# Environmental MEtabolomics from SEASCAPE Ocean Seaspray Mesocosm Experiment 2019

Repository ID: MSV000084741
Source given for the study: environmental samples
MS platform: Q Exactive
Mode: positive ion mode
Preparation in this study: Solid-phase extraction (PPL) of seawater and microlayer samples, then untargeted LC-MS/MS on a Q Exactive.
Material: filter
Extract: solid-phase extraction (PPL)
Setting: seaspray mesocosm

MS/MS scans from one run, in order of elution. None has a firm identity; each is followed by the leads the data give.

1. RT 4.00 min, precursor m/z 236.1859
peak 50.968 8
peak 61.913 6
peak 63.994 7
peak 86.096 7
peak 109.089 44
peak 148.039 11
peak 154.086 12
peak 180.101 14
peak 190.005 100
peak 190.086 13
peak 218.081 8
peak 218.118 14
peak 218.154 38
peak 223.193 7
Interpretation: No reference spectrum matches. Formula: undetermined. Small ions: 86.096 C5H12N+.

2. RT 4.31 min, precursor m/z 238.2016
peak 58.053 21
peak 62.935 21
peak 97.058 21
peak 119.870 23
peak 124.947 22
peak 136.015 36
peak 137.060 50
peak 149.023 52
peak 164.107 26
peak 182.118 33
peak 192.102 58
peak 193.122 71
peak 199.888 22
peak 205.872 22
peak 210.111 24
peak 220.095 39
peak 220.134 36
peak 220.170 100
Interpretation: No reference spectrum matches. Formula: undetermined.

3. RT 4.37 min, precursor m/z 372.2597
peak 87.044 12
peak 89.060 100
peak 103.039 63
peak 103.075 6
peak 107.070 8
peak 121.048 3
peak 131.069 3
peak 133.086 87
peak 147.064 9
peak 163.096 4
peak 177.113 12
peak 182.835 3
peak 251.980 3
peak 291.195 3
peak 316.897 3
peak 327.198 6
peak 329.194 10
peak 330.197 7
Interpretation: Likely formula C16H34O8 ([M+NH4]+, ion C16H38NO8+).
Candidates for C16H34O8 [M+NH4]+, with the chance of each: CCOCCOCCOCCOCCOCCOCCOCCO (0.13); something else (0.87)
Peak formulas, by exact mass: 177.113 = C8H17O4+; 163.096 = C7H15O4+; 133.086 = C6H13O3+; 107.070 = C4H11O3+; 103.075 = C5H11O2+; 103.039 = C4H7O3+; 89.060 = C4H9O2+; 87.044 = C4H7O2+

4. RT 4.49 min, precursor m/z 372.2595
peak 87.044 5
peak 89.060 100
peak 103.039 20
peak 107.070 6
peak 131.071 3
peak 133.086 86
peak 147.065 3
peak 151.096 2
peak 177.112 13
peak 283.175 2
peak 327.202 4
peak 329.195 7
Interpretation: Likely formula C16H34O8 ([M+NH4]+, ion C16H38NO8+). Class: Organooxygen compounds.
Candidates for C16H34O8 [M+NH4]+, with the chance of each: CCOCCOCCOCCOCCOCCOCCOCCO (0.30); CCC(O)COCCOCCOCCOCCOCCOCCO (0.05); something else (0.65)
Peak formulas, by exact mass: 177.112 = C8H17O4+; 133.086 = C6H13O3+; 107.070 = C4H11O3+; 103.039 = C4H7O3+; 89.060 = C4H9O2+; 87.044 = C4H7O2+

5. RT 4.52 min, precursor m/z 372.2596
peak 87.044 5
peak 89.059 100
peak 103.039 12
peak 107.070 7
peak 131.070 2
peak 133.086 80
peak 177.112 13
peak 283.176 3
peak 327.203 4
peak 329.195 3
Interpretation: Likely formula C16H34O8 ([M+NH4]+, ion C16H38NO8+). Class: Organooxygen compounds.
Candidates for C16H34O8 [M+NH4]+, with the chance of each: CCOCCOCCOCCOCCOCCOCCOCCO (0.30); CCC(O)COCCOCCOCCOCCOCCOCCO (0.05); something else (0.65)
Peak formulas, by exact mass: 177.112 = C8H17O4+; 133.086 = C6H13O3+; 107.070 = C4H11O3+; 103.039 = C4H7O3+; 89.059 = C4H9O2+; 87.044 = C4H7O2+

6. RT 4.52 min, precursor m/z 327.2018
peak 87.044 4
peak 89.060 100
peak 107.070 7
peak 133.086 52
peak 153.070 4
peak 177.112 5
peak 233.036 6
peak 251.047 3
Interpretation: [M+H]+ of C14H30O8; best candidate, uncertain: heptaethylene glycol, OCCOCCOCCOCCOCCOCCOCCO. Class: Organooxygen compounds.
Candidates for C14H30O8 [M+H]+, with the chance of each: heptaethylene glycol, OCCOCCOCCOCCOCCOCCOCCO (0.57); something else (0.43)
Peak formulas, by exact mass: 177.112 = C8H17O4+; 133.086 = C6H13O3+; 107.070 = C4H11O3+; 89.060 = C4H9O2+

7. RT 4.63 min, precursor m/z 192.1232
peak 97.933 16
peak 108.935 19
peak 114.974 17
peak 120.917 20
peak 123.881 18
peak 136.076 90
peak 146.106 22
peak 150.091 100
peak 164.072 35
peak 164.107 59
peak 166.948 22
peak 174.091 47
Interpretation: Best ion formula, uncertain: C8H18NO4+. A better scan would help confirm this.

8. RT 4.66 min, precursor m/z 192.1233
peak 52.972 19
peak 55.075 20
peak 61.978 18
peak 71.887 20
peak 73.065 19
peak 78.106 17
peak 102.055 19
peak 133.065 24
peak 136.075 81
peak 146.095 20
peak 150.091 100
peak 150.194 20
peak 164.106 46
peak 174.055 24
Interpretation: Best ion formula, uncertain: C8H18NO4+. A better scan would help confirm this.

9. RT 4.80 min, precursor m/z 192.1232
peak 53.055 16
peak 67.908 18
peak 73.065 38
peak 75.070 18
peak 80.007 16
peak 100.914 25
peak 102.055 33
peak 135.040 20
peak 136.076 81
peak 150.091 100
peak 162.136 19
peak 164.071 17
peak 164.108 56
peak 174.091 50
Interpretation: Best ion formula, uncertain: C8H18NO4+. A better scan would help confirm this.

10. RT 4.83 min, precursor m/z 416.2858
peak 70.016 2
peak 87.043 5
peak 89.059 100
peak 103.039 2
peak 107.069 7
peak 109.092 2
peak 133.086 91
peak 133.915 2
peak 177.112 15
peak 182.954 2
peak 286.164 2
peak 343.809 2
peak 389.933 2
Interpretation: Likely formula C18H38O9 ([M+NH4]+, ion C18H42NO9+). Class: Organooxygen compounds.
Candidates for C18H38O9 [M+NH4]+, with the chance of each: 3,6,9,12,15,18,21,24-octaoxahexacosan-1-ol, CCOCCOCCOCCOCCOCCOCCOCCOCCO (0.41); something else (0.59)
Peak formulas, by exact mass: 177.112 = C8H17O4+; 133.086 = C6H13O3+; 107.069 = C4H11O3+; 89.059 = C4H9O2+; 87.043 = C4H7O2+

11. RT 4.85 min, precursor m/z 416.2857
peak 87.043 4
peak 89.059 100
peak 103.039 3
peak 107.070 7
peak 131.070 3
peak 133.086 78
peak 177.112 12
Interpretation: Likely formula C18H38O9 ([M+NH4]+, ion C18H42NO9+). Class: Organooxygen compounds.
Candidates for C18H38O9 [M+NH4]+, with the chance of each: 3,6,9,12,15,18,21,24-octaoxahexacosan-1-ol, CCOCCOCCOCCOCCOCCOCCOCCOCCO (0.41); something else (0.59)
Peak formulas, by exact mass: 177.112 = C8H17O4+; 133.086 = C6H13O3+; 107.070 = C4H11O3+; 89.059 = C4H9O2+

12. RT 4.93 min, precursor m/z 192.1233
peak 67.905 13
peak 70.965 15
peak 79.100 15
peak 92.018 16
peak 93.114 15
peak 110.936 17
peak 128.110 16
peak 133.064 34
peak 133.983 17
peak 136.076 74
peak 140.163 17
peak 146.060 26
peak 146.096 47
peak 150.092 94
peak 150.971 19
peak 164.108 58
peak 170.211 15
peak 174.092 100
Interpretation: Best ion formula, uncertain: C8H18NO4+. A better scan would help confirm this.

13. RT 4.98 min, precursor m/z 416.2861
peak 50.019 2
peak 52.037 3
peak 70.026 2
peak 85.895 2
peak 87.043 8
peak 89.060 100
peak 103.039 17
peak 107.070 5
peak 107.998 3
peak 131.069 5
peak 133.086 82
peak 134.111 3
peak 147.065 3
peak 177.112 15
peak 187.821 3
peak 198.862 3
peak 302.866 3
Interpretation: Likely formula C18H38O9 ([M+NH4]+, ion C18H42NO9+). Class: Organooxygen compounds.
Candidates for C18H38O9 [M+NH4]+, with the chance of each: 3,6,9,12,15,18,21,24-octaoxahexacosan-1-ol, CCOCCOCCOCCOCCOCCOCCOCCOCCO (0.41); something else (0.59)
Peak formulas, by exact mass: 177.112 = C8H17O4+; 133.086 = C6H13O3+; 131.069 = C6H11O3+; 107.070 = C4H11O3+; 103.039 = C4H7O3+; 89.060 = C4H9O2+; 87.043 = C4H7O2+

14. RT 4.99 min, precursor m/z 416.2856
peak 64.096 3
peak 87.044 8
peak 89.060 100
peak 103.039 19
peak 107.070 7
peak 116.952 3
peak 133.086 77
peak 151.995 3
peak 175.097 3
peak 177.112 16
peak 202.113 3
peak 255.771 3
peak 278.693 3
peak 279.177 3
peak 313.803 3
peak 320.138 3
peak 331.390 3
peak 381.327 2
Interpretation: Likely formula C18H38O9 ([M+NH4]+, ion C18H42NO9+). Class: Organooxygen compounds.
Candidates for C18H38O9 [M+NH4]+, with the chance of each: 3,6,9,12,15,18,21,24-octaoxahexacosan-1-ol, CCOCCOCCOCCOCCOCCOCCOCCOCCO (0.41); something else (0.59)
Peak formulas, by exact mass: 177.112 = C8H17O4+; 133.086 = C6H13O3+; 107.070 = C4H11O3+; 103.039 = C4H7O3+; 89.060 = C4H9O2+; 87.044 = C4H7O2+

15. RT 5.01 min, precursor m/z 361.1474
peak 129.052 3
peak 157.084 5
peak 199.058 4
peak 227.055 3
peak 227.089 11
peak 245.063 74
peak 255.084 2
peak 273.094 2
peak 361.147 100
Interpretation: Likely formula C14H26O9 ([M+Na]+, ion C14H26NaO9+).
Peak formulas, by exact mass: 361.147 = precursor; 245.063 = C8H14NaO7+; 227.089 = C9H16NaO5+; 199.058 = C7H12NaO5+; 157.084 = C6H14NaO3+

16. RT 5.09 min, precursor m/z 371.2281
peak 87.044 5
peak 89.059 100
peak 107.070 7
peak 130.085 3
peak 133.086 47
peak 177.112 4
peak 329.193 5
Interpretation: [M+H]+ of C16H34O9, probably Octaethylene glycol, OCCOCCOCCOCCOCCOCCOCCOCCO. Class: Organooxygen compounds.
Candidates for C16H34O9 [M+H]+, with the chance of each: Octaethylene glycol, OCCOCCOCCOCCOCCOCCOCCOCCO (0.78); something else (0.22)
Peak formulas, by exact mass: 133.086 = C6H13O3+ (piece *CCOCCOCCO); 107.070 = C4H11O3+ (piece *OCCOCCO); 89.059 = C4H9O2+ (piece *CCOCCO); 87.044 = C4H7O2+

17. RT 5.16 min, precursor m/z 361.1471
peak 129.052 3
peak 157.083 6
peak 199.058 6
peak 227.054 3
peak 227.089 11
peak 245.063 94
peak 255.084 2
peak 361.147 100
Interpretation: Likely formula C14H26O9 ([M+Na]+, ion C14H26NaO9+).
Peak formulas, by exact mass: 361.147 = precursor; 245.063 = C8H14NaO7+; 227.089 = C9H16NaO5+; 199.058 = C7H12NaO5+; 157.083 = C6H14NaO3+

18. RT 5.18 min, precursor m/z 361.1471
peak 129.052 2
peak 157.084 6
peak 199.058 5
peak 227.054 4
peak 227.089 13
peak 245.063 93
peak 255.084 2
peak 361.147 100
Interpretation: Likely formula C14H26O9 ([M+Na]+, ion C14H26NaO9+).
Peak formulas, by exact mass: 361.147 = precursor; 245.063 = C8H14NaO7+; 227.089 = C9H16NaO5+; 199.058 = C7H12NaO5+; 157.084 = C6H14NaO3+

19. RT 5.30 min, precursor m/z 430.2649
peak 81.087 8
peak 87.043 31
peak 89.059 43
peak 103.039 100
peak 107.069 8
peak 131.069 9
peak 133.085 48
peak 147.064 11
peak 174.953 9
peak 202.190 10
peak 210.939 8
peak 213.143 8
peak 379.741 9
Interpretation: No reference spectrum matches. Formula: undetermined. Small ions: 103.039 C4H7O3+, 89.059 C4H9O2+.

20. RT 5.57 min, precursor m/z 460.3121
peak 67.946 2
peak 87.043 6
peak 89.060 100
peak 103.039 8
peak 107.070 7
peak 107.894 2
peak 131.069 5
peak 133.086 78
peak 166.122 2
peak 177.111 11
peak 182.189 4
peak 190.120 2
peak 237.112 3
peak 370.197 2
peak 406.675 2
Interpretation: [M+NH4]+ of C20H42O10; best candidate, uncertain: PEG-10EO, CCOCCOCCOCCOCCOCCOCCOCCOCCOCCO. Class: Organooxygen compounds.
Candidates for C20H42O10 [M+NH4]+, with the chance of each: PEG-10EO, CCOCCOCCOCCOCCOCCOCCOCCOCCOCCO (0.52); something else (0.48)
Peak formulas, by exact mass: 177.111 = C8H17O4+; 133.086 = C6H13O3+; 131.069 = C6H11O3+; 107.070 = C4H11O3+; 103.039 = C4H7O3+; 89.060 = C4H9O2+; 87.043 = C4H7O2+

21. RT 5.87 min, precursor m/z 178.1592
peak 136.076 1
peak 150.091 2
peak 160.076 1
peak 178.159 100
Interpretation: Best ion formula, uncertain: C12H20N+. A better scan would help confirm this.

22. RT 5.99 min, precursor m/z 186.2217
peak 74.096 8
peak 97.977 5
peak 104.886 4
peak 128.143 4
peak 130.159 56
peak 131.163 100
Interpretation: The ion is C12H28N+. Some main peaks are unassigned, so the spectrum may be mixed.

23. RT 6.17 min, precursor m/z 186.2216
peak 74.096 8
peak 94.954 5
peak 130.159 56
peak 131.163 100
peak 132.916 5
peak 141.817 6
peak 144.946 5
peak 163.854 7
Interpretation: The ion is C12H28N+. Some main peaks are unassigned, so the spectrum may be mixed.

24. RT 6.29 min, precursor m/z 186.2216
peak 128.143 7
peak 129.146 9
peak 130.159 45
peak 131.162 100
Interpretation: The ion is C12H28N+. Some main peaks are unassigned, so the spectrum may be mixed.

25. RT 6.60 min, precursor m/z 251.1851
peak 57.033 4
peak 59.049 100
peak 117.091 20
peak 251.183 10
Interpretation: [M+H]+ of C12H26O5; best candidate, uncertain: Tetrapropylene glycol, CC(O)COC(C)COC(C)COC(C)CO. Class: Organooxygen compounds.
Candidates for C12H26O5 [M+H]+, with the chance of each: Tetrapropylene glycol, CC(O)COC(C)COC(C)COC(C)CO (0.53); CC(O)COCC(C)OC(C)COCC(C)O (0.07); 1-[2-[2-(2-hydroxypropoxy)propoxy]propoxy]propan-2-ol, CC(O)COCC(C)OCC(C)OCC(C)O (0.06); 3-[3-[3-(3-hydroxypropoxy)propoxy]propoxy]propan-1-ol, OCCCOCCCOCCCOCCCO (0.04); something else (0.30)
Peak formulas, by exact mass: 251.183 = precursor; 117.091 = C6H13O2+; 59.049 = C3H7O+
